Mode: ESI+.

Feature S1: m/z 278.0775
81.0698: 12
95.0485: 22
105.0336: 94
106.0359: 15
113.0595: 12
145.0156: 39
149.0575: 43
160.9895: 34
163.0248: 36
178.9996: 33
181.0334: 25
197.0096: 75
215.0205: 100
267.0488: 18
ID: Tentative formulas, best first: C12H12N3O5+ 0.42. tR 6.4 min.

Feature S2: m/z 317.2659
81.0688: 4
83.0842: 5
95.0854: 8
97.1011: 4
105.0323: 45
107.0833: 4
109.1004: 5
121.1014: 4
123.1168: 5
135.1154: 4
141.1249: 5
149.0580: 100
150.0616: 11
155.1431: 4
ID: Likely formula C18H36O4 ([M+H]+, ion C18H37O4+). Some main peaks are unassigned, so the spectrum may be mixed. tR 6.2 min.

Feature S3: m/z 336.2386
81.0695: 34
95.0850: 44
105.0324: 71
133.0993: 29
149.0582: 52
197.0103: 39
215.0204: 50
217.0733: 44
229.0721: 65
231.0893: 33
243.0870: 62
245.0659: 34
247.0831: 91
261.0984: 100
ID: Reads as calcium adduct ion (CaC15H38NO4+). Confidence 0.54. tR 6.2 min.

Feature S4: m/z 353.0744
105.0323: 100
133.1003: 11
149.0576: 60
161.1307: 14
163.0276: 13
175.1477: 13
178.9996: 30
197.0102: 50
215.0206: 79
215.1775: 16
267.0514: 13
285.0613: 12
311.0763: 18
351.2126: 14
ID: Tentative formulas, best first: C11H18N2O9P+ 0.15. tR 6.0 min.

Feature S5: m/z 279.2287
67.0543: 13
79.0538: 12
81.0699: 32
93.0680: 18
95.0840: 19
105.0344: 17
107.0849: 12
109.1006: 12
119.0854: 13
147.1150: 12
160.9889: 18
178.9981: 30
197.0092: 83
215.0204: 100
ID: Tentative composition C18H31O2+. This scan alone may not settle the call. Some main peaks are unassigned, so the spectrum may be mixed. tR 6.5 min.

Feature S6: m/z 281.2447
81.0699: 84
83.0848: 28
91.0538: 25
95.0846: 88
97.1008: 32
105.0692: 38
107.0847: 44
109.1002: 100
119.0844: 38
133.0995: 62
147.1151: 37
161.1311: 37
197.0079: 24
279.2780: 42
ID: Tentative composition C18H33O2+. This scan alone may not settle the call. Confidence 0.75. tR 6.1 min.
Assigned peaks: 81.0699 C6H9+; 83.0848 C6H11+ loss of C12H22O2; 91.0538 C7H7+ loss of C11H26O2; 95.0846 C7H11+ loss of C11H22O2; 97.1008 C7H13+ loss of C11H20O2; 105.0692 C8H9+ loss of C10H24O2; 107.0847 C8H11+ loss of C10H22O2; 109.1002 C8H13+ loss of C10H20O2; 119.0844 C9H11+ loss of C9H22O2; 133.0995 C10H13+ loss of C8H20O2; 147.1151 C11H15+ loss of C7H18O2

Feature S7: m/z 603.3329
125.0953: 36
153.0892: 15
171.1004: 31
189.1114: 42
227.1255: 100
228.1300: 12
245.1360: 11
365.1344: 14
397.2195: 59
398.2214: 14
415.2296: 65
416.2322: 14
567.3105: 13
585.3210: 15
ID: Tentative composition C30H51O12+. tR 5.8 min.
Assigned peaks: 125.0953 C8H13O+; 171.1004 C9H15O3+; 189.1114 C9H17O4+; 227.1255 C12H19O4+; 245.1360 C12H21O5+; 397.2195 C21H33O7+; 415.2296 C21H35O8+ loss of C9H16O4; 567.3105 C30H47O10+ loss of 2 H2O; 585.3210 C30H49O11+ loss of H2O

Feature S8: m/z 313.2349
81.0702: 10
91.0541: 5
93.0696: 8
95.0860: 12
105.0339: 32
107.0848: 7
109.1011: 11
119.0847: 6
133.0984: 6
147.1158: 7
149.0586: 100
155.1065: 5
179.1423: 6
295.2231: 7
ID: The ion is C18H33O4+. This scan alone may not settle the call. Confidence 0.95. tR 5.9 min.
Assigned peaks: 81.0702 C6H9+; 91.0541 C7H7+; 93.0696 C7H9+; 95.0860 C7H11+; 105.0339 C7H5O+; 107.0848 C8H11+; 109.1011 C8H13+; 119.0847 C9H11+ loss of C9H22O4; 147.1158 C11H15+ loss of C7H18O4; 149.0586 C9H9O2+ loss of C9H24O2; 155.1065 C9H15O2+ loss of C9H18O2; 179.1423 C12H19O+ loss of C6H14O3

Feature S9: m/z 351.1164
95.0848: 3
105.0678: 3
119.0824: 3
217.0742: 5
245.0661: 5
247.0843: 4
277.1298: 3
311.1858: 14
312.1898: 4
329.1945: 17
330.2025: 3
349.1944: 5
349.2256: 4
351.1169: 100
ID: Tentative composition C19H20NaO5+. Another ion of the same compound would help confirm this. tR 6.3 min.

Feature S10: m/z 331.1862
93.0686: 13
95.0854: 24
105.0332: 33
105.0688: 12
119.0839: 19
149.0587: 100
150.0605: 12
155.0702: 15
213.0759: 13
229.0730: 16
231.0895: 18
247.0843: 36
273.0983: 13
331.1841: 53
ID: Tentative composition C18H28NaO4+. This scan alone may not settle the call. Confidence 0.62. tR 5.8 min.
Assigned peaks: 95.0854 C7H11+; 105.0332 C7H5O+; 155.0702 C8H11O3+ loss of C10H17NaO
Possible structures for C18H28O4 [M+Na]+ (probability): 2-(2-heptoxyethoxy)ethyl benzoate, CCCCCCCOCCOCCOC(=O)c1ccccc1: 31%; not listed: 69%

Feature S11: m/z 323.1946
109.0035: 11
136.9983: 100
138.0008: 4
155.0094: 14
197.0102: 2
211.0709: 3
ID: Tentative composition C15H32O5P+. This scan alone may not settle the call. Confidence 0.66. tR 6.4 min.
Assigned peaks: 109.0035 C2H6O3P+; 136.9983 C3H6O4P+ loss of C12H26O; 155.0094 C3H8O5P+ loss of C12H24
Possible structures for C15H31O5P [M+H]+ (probability): butyl 3-dibutoxyphosphorylpropanoate, CCCCOC(=O)CCP(=O)(OCCCC)OCCCC: 22%; butyl 2-dibutoxyphosphorylpropanoate, CCCCOC(=O)C(C)P(=O)(OCCCC)OCCCC: 4%; not listed: 74%

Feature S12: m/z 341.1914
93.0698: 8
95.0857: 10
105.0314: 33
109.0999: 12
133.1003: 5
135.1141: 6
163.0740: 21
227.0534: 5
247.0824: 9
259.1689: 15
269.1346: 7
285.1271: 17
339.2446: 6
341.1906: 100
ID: Precursor loses C4H8 to 285.1271. tR 5.9 min.

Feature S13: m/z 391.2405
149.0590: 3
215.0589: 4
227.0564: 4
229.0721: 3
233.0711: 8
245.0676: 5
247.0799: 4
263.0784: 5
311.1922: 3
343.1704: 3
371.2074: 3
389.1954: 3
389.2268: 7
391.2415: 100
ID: No annotation. tR 6.2 min.

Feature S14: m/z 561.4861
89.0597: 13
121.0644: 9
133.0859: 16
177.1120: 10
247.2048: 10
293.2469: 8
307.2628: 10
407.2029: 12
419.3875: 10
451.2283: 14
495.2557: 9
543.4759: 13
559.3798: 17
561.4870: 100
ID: The ion is C36H65O4+. This scan alone may not settle the call. Confidence 0.97. tR 6.8 min.
Assigned peaks: 121.0644 C8H9O+; 247.2048 C17H27O+; 293.2469 C19H33O2+; 307.2628 C20H35O2+; 419.3875 C28H51O2+ loss of C8H14O2; 543.4759 C36H63O3+ loss of H2O; 561.4870 precursor

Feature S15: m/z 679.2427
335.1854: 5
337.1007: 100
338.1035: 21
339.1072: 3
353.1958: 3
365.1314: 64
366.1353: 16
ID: Tentative formulas, best first: C29H43O18+ 0.24. tR 6.5 min.

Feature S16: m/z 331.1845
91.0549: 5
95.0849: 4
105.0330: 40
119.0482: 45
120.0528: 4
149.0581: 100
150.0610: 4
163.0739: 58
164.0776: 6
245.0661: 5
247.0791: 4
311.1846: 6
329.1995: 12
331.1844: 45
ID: [M+Na]+ of C18H28O4; best candidate, uncertain: 2-(2-heptoxyethoxy)ethyl benzoate, CCCCCCCOCCOCCOC(=O)c1ccccc1. This scan alone may not settle the call. Confidence 0.52. tR 6.3 min.
Assigned peaks: 91.0549 C7H7+; 331.1844 precursor
Possible structures for C18H28O4 [M+Na]+ (probability): 2-(2-heptoxyethoxy)ethyl benzoate, CCCCCCCOCCOCCOC(=O)c1ccccc1: 52%; not listed: 48%

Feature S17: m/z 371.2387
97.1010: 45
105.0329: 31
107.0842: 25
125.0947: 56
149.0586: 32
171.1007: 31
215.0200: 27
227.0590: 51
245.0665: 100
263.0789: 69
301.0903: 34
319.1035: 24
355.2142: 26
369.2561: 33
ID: By mass alone: 97.1010 C7H13+. tR 6.1 min.

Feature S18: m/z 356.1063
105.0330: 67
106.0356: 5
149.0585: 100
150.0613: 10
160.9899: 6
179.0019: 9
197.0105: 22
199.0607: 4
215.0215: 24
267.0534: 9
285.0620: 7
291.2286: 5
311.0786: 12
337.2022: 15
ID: Tentative formulas, best first: C15H19FN3O4S+ 0.46. tR 6.1 min.

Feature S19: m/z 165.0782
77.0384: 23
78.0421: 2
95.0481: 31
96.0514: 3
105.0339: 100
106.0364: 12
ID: Tentative formulas, best first: C7H9N4O+ 0.32. tR 6.7 min.

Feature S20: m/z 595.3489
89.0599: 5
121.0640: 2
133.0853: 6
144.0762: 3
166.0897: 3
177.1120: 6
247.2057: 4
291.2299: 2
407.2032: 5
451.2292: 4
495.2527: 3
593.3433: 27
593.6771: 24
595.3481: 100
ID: By mass alone: 89.0599 C4H9O2+. Possible markers: 89.0599 (polyethylene glycol unit). tR 6.8 min.

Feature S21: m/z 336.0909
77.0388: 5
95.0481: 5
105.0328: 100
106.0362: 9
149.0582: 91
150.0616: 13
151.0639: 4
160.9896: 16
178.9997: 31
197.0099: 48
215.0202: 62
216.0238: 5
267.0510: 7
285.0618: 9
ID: Reads as calcium adduct ion (CaC11H22NO8+). Confidence 0.53. tR 6.0 min.

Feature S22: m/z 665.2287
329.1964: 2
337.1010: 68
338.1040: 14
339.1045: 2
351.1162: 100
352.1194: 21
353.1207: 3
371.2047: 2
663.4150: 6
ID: Tentative formulas, best first: C28H41O18+ 0.57. Top candidate: [M+H]+ of C28H40O18. tR 6.3 min.

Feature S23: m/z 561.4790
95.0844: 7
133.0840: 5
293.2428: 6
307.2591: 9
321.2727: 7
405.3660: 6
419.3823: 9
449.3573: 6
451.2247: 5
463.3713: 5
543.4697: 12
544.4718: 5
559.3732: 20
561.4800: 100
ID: Precursor loses H2O to 543.4697. tR 6.8 min.

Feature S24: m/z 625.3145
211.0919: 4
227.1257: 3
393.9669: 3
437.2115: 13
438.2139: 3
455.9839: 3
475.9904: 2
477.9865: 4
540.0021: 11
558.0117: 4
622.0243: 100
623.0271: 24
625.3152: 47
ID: Tentative composition C30H50NaO12+. This scan alone may not settle the call. Some main peaks are unassigned, so the spectrum may be mixed. tR 5.8 min.

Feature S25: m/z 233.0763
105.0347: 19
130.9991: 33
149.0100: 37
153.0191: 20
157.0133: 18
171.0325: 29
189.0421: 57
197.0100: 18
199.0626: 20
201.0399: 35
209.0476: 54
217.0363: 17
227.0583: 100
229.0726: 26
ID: Reads as calcium adduct ion (CaC8H19NO2S+). Confidence 0.71. tR 6.1 min.

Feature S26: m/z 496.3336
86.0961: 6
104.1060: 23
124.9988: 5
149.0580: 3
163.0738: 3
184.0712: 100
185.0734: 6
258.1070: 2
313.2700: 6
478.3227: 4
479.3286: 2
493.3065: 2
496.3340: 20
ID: By mass alone: 104.1060 C5H14NO+, 86.0961 C5H12N+. Possible markers: 104.1060 (choline). tR 6.4 min.

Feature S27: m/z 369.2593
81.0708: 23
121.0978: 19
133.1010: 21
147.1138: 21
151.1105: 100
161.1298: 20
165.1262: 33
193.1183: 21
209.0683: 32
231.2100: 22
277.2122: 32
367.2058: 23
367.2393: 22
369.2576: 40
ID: Tentatively the lipid MG 18:3;O (C21H36O5, [M+H]+). This scan alone may not settle the call. Confidence 0.58. tR 6.4 min.
Assigned peaks: 81.0708 C6H9+; 133.1010 C10H13+; 151.1105 C10H15O+; 165.1262 C11H17O+; 231.2100 C17H27+ loss of C4H10O5

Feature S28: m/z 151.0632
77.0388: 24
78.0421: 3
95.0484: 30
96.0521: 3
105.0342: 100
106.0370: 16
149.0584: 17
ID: The ion is C6H7N4O+. This scan alone may not settle the call. Some main peaks are unassigned, so the spectrum may be mixed. tR 6.0 min.

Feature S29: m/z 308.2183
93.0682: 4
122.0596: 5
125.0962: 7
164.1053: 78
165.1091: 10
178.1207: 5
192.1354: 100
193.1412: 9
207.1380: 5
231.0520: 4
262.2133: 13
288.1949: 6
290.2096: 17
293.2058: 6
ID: Precursor loses H2O to 290.2096, CH2O2 to 262.2133. tR 6.3 min.

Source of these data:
Organism: Homo sapiens
MS platform: impact
Preparation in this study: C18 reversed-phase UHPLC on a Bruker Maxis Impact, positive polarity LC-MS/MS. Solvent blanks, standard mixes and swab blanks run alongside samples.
This injection: method: C18 RP-UHPLC, positive mode, Bruker Maxis Impact; material: Stool
Title: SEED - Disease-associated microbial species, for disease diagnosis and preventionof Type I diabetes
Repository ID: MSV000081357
